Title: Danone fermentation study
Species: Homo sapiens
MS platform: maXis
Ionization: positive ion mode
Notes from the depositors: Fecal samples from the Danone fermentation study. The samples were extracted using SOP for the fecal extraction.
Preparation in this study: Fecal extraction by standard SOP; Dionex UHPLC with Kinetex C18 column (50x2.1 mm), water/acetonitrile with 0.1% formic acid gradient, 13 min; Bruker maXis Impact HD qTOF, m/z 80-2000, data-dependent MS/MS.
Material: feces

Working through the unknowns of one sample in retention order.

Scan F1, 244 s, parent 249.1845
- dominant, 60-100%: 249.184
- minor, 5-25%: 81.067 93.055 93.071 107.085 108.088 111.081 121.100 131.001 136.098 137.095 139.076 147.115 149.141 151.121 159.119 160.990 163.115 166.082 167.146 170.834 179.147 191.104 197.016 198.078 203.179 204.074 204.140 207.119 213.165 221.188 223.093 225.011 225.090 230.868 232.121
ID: Main product ions: 203.179 C15H23+, 139.076 C8H11O2+, 137.095 C9H13O+, 121.100 C9H13+, 111.081 C7H11O+, 107.085 C8H11+. The ion is C16H25O2+.

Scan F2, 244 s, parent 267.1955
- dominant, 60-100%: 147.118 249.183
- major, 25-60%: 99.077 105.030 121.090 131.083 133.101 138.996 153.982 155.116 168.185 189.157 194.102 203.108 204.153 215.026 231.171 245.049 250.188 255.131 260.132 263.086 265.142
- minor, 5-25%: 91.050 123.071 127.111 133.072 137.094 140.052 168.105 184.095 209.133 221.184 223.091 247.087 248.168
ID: Assigned ions: 249.183 C16H25O2+, 133.101 C10H13+, 127.111 C8H15O+. The ion is C16H27O3+.

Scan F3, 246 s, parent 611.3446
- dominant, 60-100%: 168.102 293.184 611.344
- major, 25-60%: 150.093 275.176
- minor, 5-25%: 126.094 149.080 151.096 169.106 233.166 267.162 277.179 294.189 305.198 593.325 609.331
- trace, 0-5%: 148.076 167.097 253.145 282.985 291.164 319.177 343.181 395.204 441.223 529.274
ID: Assigned ions: 275.176 C16H23N2O2+, 168.102 C9H14NO2+, 149.080 C6H13O4+. Likely formula C33H46N4O7 ([M+H]+, ion C33H47N4O7+). Class: Tetrapyrroles and derivatives.

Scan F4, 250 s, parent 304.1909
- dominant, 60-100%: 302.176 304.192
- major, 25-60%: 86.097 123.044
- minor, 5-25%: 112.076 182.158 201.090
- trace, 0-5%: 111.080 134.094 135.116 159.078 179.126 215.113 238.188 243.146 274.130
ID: Fragments: 201.090 C13H13O2+, 123.044 C7H7O2+, 86.097 C5H12N+. Tentative composition C18H26NO3+.

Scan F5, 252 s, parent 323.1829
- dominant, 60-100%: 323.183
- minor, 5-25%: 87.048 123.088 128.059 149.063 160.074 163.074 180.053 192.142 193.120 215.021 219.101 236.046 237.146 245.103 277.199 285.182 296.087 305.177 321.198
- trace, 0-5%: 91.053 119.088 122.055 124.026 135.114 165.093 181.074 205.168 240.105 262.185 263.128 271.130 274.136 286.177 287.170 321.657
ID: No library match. No confident formula. Small ions: 91.053 C7H7+.

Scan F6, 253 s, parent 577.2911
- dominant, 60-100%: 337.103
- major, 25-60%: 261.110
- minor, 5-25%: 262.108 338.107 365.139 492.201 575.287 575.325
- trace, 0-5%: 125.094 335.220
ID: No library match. Candidate ion formulas, none certain: C28H46N2NaO7S+, score 0.11.

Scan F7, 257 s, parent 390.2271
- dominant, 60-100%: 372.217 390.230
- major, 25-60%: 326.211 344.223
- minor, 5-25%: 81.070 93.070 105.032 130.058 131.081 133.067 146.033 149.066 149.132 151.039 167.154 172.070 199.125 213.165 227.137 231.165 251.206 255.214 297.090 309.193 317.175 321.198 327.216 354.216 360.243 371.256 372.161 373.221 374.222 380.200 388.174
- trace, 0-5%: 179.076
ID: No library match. Candidate ion formulas, none certain: C22H32NO5+, score 0.96. If right, neutral C22H31NO5, [M+H]+. Under C22H32NO5+: peaks explained: 372.217 C22H30NO4+, 344.223 C21H30NO3+, 326.211 C21H28NO2+. Mass differences fit H2O to 372.217, CH2O2 + H2O to 326.211.

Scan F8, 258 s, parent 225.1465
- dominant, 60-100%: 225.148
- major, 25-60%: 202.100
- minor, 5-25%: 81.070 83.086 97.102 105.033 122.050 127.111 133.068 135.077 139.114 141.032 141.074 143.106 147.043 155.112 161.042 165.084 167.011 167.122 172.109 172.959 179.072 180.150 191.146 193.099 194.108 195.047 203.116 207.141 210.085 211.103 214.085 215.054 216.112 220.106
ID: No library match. No confident formula. Small ions: 97.102 C7H13+, 81.070 C6H9+.
